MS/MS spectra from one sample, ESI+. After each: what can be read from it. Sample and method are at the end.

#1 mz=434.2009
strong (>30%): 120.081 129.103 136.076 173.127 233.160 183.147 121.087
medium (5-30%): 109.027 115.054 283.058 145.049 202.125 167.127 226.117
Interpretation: Low-mass fragments fit 136.076 C8H10NO+, 115.054 C9H7+. Possible markers: 136.076 (tyrosine immonium). Eluted at 4.7 min.

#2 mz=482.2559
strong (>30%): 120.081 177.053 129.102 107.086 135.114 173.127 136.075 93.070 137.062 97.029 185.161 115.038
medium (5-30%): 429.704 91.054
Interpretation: Low-mass fragments fit 107.086 C8H11+, 97.029 C5H5O2+, 93.070 C7H9+, 91.054 C7H7+. Possible markers: 91.054 (benzyl or tropylium). Eluted at 4.7 min.

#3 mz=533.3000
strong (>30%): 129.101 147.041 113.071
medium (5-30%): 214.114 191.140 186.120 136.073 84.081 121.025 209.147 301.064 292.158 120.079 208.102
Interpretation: Low-mass fragments fit 113.071 C5H9N2O+, 84.081 C5H10N+. Possible markers: 84.081 (lysine or pipecolate immonium). Eluted at 4.9 min.

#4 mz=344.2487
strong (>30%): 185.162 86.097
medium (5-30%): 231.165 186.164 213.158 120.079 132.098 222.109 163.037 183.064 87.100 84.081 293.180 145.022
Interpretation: Low-mass fragments fit 86.097 C5H12N+, 84.081 C5H10N+. Possible markers: 86.097 (leucine or isoleucine immonium). Eluted at 4.9 min.

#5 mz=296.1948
strong (>30%): 120.081 129.101
medium (5-30%): 103.055 [C8H7+ loss of C7H19N3O3] 84.081 [C5H10N+] 121.085 200.133 224.173 270.177 111.094 91.054 [C7H7+]
weak (<5%): 86.094 104.061 241.148 93.069 [C7H9+]
Interpretation: Ion formula probably C15H26N3O3+. A better scan would help confirm this. Estimated probability 0.70. Eluted at 4.9 min.

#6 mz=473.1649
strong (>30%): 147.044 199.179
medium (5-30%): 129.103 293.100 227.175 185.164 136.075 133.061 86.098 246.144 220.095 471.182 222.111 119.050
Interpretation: Neutral losses: C6H12O6 to 293.100. Eluted at 4.6 min.

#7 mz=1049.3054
strong (>30%): 301.065
medium (5-30%): 293.096 [C22H13O+] 271.055 302.068 147.041 283.053 121.027 275.085 179.032
weak (<5%): 725.198 [C25H41O24+] 294.099 433.104 303.068 575.145
Interpretation: Ion formula probably C48H57O26+. A better scan would help confirm this. Estimated probability 0.69. Eluted at 4.9 min.

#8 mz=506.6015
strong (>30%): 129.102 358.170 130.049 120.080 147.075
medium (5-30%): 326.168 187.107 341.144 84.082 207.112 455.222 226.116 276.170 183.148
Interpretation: Low-mass fragments fit 130.049 C5H8NO3+. Eluted at 4.8 min.

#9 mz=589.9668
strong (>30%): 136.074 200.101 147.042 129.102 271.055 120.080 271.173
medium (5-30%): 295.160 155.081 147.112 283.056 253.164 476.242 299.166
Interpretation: Low-mass fragments fit 147.112 C6H15N2O2+. Eluted at 4.9 min.

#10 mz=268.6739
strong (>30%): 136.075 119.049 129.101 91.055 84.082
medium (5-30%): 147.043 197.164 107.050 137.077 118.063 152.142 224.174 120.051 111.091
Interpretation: No confident match or formula. Eluted at 4.7 min.

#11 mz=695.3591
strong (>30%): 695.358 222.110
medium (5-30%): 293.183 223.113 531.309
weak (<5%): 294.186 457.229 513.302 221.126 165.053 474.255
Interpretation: No annotation. Eluted at 4.9 min.

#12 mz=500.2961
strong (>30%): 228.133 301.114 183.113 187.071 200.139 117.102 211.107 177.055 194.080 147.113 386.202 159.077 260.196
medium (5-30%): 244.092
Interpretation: Low-mass fragments fit 117.102 C5H13N2O+. Eluted at 4.8 min.

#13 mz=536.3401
strong (>30%): 129.102 136.075 [C8H10NO+]
medium (5-30%): 249.158 147.076 [C5H11N2O3+] 120.079 260.159 [C11H22N3O4+] 277.151 [C10H21N4O5+] 292.164 [C15H22N3O3+] 536.338 270.179 [C8H24N5O5+] 110.071 [C5H8N3+] 130.051 [C5H8NO3+] 405.245 373.277
Interpretation: Likely formula C27H45N5O6 ([M+H]+, ion C27H46N5O6+). Estimated probability 0.81. Eluted at 4.8 min.

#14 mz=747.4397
strong (>30%): 747.440 [C36H59N8O9+ (precursor)] 271.063
medium (5-30%): 177.054 [C10H9O3+] 745.394 582.356 84.084 226.162 216.128 136.076 [C8H10NO+] 147.042 129.101 296.198 [C15H26N3O3+] 169.092 461.277
Interpretation: Likely formula C36H58N8O9 ([M+H]+, ion C36H59N8O9+). A better scan would help confirm this. Estimated probability 0.87. Eluted at 4.8 min.

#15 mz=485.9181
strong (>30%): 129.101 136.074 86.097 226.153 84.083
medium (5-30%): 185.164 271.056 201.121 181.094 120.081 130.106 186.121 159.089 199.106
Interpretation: Low-mass fragments fit 86.097 C5H12N+. Possible markers: 86.097 (leucine or isoleucine immonium). Eluted at 4.9 min.

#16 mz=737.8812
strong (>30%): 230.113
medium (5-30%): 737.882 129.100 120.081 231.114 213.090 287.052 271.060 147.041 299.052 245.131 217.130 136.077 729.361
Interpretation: Low-mass fragments fit 136.077 C8H10NO+. Eluted at 4.8 min.

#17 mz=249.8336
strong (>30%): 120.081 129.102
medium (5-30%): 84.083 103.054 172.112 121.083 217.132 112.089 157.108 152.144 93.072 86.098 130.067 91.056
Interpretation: Unknown. Eluted at 4.6 min.

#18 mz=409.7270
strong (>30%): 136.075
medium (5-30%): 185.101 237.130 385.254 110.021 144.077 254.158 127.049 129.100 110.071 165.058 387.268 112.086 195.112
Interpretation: Low-mass fragments fit 110.071 C5H8N3+. Possible markers: 110.071 (histidine immonium). Eluted at 4.7 min.

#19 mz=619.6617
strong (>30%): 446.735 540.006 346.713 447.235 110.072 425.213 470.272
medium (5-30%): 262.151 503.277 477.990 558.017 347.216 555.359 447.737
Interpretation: Reads as inorganic or metal-containing ion. A better scan would help confirm this. Estimated probability 0.78. Eluted at 4.7 min.

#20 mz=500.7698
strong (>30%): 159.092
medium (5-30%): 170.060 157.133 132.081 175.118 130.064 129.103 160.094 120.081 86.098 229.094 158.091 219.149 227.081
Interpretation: Low-mass fragments fit 132.081 C9H10N+. Eluted at 4.7 min.

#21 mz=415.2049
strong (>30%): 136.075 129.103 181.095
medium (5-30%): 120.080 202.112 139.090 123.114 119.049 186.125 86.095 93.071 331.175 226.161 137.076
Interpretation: Not annotated. Eluted at 4.7 min.

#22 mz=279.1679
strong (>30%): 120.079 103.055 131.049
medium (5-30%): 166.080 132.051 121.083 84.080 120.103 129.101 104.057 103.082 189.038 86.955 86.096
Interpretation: Composition C15H23N2O3+; not identified further. A better scan would help confirm this. Eluted at 4.7 min.

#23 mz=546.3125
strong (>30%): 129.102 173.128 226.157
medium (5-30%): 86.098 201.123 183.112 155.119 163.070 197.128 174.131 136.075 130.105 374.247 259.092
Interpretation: Low-mass fragments fit 155.119 C8H15N2O+. Eluted at 4.6 min.

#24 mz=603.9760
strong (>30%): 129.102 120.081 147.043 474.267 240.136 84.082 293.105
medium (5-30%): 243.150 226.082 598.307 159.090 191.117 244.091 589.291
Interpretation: No annotation. Eluted at 4.7 min.

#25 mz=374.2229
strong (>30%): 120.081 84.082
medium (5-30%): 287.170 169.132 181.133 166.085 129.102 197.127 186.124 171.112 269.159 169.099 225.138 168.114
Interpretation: No confident match or formula. Eluted at 4.8 min.

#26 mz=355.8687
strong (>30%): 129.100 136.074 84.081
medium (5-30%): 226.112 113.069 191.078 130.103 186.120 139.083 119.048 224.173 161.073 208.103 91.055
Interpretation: Low-mass fragments fit 91.055 C7H7+, 84.081 C5H10N+. Possible markers: 84.081 (lysine or pipecolate immonium). Eluted at 4.9 min.

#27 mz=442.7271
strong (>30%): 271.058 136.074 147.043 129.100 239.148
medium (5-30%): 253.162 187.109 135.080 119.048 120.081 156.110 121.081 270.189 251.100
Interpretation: No annotation. Eluted at 4.9 min.

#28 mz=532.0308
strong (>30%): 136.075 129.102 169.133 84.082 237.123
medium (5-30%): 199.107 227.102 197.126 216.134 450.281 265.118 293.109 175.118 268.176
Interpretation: Unknown. Eluted at 4.8 min.

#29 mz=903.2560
strong (>30%): 271.060 [C15H11O5+]
medium (5-30%): 741.202 [C36H37O17+ loss of C6H10O5] 433.112 [C21H21O10+] 272.063 903.253 [C42H47O22+ (precursor)] 742.207
weak (<5%): 301.071 434.113
Interpretation: Likely formula C42H47O22 ([M]+, ion C42H47O22+). Class: Flavonoids. Estimated probability 0.92. Eluted at 4.8 min.
Candidates, with the chance of each: O=C(C=Cc1ccc(O)cc1)OCC1OC(Oc2cc3c(OC4OC(CO)C(O)C(O)C4O)cc(=O)cc-3oc2-c2ccc(O)cc2)C(OC2OC(CO)C(O)C(O)C2O)C(O)C1O as [M+H]+, p=0.05; O=C(C=Cc1ccc(O)cc1)OCC1OC(OC2C(Oc3cc4c(OC5OC(CO)C(O)C(O)C5O)cc(O)cc4[o+]c3-c3ccc(O)cc3)OC(CO)C(O)C2O)C(O)C(O)C1O as [M]+, p=0.05; other, p=0.90

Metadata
Species: Solanum tuberosum
Instrument: maXis Impact
This injection: strain: All Red; flesh color: Red; treatment: Microwaved; material: potato tuber; method: C18 reversed-phase, positive polarity, maXis Impact
Title: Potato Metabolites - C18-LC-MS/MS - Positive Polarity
